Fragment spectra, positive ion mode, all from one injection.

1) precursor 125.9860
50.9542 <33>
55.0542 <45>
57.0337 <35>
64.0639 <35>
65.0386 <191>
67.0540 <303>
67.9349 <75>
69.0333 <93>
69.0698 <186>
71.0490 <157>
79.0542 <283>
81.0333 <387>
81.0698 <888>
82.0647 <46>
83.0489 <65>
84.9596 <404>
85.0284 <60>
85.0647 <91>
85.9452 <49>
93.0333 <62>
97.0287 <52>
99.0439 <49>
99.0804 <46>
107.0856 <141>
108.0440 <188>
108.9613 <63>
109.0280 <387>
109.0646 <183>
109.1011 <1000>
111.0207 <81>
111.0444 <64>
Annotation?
Not annotated. Elutes at 8.1 min.

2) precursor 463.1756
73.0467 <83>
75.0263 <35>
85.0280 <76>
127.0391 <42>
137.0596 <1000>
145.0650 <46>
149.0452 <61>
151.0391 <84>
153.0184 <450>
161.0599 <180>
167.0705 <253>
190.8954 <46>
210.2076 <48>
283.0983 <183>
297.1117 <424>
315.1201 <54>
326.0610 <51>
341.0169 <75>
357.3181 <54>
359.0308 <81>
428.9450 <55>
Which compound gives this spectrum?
Tentative composition C27H27O7+. This ion alone may not settle the call. (p = 0.52). Elutes at 8.1 min.

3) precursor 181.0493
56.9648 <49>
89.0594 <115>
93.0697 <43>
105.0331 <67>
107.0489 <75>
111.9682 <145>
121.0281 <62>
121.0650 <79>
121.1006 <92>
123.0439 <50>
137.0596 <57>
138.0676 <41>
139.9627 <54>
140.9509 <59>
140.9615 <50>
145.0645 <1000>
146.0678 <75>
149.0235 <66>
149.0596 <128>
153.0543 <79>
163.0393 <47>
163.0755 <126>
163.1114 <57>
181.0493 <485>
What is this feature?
Main product ions: 153.0543 C8H9O3+, 107.0489 C7H7O+, 105.0331 C7H5O+. Tentative composition C9H9O4+. Possibly formed in the source. Some main peaks are unassigned, so the spectrum may be mixed. Elutes at 8.1 min.

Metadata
Organisms in the study include: Aspergillaceae sp., Meruliaceae sp.
MS platform: Q Exactive Plus
Extract: 50/50 methanol/water
Material: unwetted wood shavings
Data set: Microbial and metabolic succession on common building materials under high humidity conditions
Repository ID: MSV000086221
